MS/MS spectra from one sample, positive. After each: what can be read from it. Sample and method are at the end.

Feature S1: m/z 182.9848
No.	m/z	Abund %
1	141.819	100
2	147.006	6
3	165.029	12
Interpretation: Reads as inorganic or metal-containing ion. This scan alone may not settle the call. Estimated probability 0.78. The spectrum may be mixed. Retention time: 8.8 min. Energy setting: 35.

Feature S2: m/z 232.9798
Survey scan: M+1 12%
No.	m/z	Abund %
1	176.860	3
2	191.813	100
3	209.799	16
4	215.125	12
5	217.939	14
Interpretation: Reads as inorganic or metal-containing ion. Estimated probability 0.65. Retention time: 9.0 min. Energy setting: 35.

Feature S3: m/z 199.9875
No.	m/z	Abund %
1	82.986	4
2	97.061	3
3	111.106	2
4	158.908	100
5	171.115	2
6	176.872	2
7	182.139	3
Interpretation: Reads as inorganic or metal-containing ion. Estimated probability 0.65. The spectrum may be mixed. Retention time: 9.1 min. Energy setting: 35.

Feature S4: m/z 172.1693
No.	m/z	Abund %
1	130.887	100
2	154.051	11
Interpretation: Tentative composition C10H22NO+. Much of the strong signal is not assigned to this ion. The spectrum may be mixed. Retention time: 9.1 min. Energy setting: 35.

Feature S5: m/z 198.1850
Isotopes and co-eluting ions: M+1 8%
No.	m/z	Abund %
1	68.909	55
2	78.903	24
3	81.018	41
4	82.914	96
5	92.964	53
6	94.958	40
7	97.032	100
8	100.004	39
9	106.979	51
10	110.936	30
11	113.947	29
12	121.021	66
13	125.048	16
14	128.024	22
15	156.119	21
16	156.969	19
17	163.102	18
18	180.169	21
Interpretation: Tentative composition C12H24NO+. Much of the strong signal is not assigned to this ion. Retention time: 9.2 min. Energy setting: 35.

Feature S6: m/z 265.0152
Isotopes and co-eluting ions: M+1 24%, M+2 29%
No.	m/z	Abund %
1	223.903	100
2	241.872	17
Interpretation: Reads as inorganic or metal-containing ion. Estimated probability 0.80. Retention time: 9.2 min. Energy setting: 35.

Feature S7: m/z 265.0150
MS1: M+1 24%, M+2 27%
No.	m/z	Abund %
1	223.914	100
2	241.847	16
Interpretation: Reads as inorganic or metal-containing ion. This scan alone may not settle the call. Estimated probability 0.78. Retention time: 9.3 min. Energy setting: 35.

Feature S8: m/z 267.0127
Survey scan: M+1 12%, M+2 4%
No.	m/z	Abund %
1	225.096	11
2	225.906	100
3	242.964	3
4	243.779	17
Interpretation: Reads as inorganic or metal-containing ion. Estimated probability 0.65. Retention time: 9.3 min. Energy setting: 35.

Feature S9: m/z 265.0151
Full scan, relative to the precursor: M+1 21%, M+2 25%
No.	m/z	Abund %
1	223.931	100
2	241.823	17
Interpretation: Reads as inorganic or metal-containing ion. This scan alone may not settle the call. Estimated probability 0.78. Retention time: 9.3 min. Energy setting: 35.

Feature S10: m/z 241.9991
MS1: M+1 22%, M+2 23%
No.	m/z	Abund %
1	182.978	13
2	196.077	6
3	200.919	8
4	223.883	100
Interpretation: Reads as inorganic or metal-containing ion. Estimated probability 0.65. Retention time: 9.3 min. Energy setting: 35.

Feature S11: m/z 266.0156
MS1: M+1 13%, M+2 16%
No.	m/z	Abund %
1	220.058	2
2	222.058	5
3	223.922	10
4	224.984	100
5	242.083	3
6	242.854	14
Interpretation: Reads as inorganic or metal-containing ion. Estimated probability 0.65. Retention time: 9.4 min. Energy setting: 35.

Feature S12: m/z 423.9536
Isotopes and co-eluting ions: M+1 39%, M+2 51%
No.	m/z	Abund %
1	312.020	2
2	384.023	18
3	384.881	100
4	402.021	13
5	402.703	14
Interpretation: Reads as inorganic or metal-containing ion. This scan alone may not settle the call. Estimated probability 0.78. Retention time: 9.4 min. Energy setting: 35.

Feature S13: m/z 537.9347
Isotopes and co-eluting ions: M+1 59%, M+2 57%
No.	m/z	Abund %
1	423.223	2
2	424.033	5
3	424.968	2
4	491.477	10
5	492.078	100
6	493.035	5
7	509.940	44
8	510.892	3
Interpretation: Reads as inorganic or metal-containing ion. This scan alone may not settle the call. Estimated probability 0.78. Retention time: 9.5 min. Energy setting: 35.

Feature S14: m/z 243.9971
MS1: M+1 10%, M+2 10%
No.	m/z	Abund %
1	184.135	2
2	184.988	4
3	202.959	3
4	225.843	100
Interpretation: Reads as inorganic or metal-containing ion. Estimated probability 0.65. Retention time: 9.5 min. Energy setting: 35.

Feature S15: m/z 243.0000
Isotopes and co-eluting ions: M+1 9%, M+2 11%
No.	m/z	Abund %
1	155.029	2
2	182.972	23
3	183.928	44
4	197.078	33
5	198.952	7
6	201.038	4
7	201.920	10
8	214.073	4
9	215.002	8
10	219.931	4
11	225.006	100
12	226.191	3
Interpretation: Tentative composition C7H7N4O2S2+. This scan alone may not settle the call. Much of the strong signal is not assigned to this ion. Retention time: 9.6 min. Energy setting: 35.

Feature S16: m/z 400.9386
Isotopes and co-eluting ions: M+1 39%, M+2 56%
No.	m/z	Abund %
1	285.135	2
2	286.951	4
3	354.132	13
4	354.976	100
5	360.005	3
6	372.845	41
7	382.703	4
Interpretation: Reads as inorganic or metal-containing ion. Estimated probability 0.65. Retention time: 9.6 min. Energy setting: 35.

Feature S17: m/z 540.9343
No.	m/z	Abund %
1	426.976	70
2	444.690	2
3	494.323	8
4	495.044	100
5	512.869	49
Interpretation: Reads as inorganic or metal-containing ion. This scan alone may not settle the call. Estimated probability 0.78. Retention time: 9.6 min. Energy setting: 35.

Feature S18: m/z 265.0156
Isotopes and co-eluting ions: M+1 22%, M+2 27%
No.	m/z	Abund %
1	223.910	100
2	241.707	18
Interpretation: Reads as inorganic or metal-containing ion. This scan alone may not settle the call. Estimated probability 0.78. Retention time: 9.7 min. Energy setting: 35.

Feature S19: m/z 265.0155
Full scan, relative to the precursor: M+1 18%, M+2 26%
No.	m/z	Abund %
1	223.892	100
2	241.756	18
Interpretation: Reads as inorganic or metal-containing ion. Estimated probability 0.80. Retention time: 9.7 min. Energy setting: 35.

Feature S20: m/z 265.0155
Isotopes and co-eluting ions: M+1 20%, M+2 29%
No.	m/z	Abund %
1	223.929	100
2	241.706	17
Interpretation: Reads as inorganic or metal-containing ion. This scan alone may not settle the call. Estimated probability 0.78. Retention time: 9.7 min. Energy setting: 35.

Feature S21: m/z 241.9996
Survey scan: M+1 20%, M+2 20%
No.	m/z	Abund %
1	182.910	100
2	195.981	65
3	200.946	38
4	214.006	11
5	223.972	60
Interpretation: Reads as inorganic or metal-containing ion. Estimated probability 0.65. Retention time: 9.7 min. Energy setting: 35.

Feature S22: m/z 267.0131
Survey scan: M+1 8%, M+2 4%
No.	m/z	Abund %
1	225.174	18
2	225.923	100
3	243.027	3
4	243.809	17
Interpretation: Reads as inorganic or metal-containing ion. Estimated probability 0.65. Retention time: 9.7 min. Energy setting: 35.

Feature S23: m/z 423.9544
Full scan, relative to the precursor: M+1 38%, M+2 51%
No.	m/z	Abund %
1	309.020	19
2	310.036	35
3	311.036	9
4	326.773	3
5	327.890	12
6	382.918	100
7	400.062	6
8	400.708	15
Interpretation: Reads as inorganic or metal-containing ion. This scan alone may not settle the call. Estimated probability 0.78. Retention time: 9.8 min. Energy setting: 35.

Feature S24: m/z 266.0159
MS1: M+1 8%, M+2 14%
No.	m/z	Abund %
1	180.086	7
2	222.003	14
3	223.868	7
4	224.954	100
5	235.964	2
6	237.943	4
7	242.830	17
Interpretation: Reads as inorganic or metal-containing ion. Estimated probability 0.65. Retention time: 9.8 min. Energy setting: 35.

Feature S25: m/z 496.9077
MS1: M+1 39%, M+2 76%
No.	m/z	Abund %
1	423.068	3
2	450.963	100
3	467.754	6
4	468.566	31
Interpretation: Reads as inorganic or metal-containing ion. Estimated probability 0.65. Retention time: 9.8 min. Energy setting: 35.

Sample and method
Listed for the study as a whole: Petroselinum crispum, blank sample
Mass spectrometer: LTQ-FT (Thermo Fisher Scientific)
This injection: cultivar: Paramount; treatment: cultivation shelf grown, 15N labeled; tissue: root; organism: Petroselinum crispum
Project: LC-MS analysis of parsley
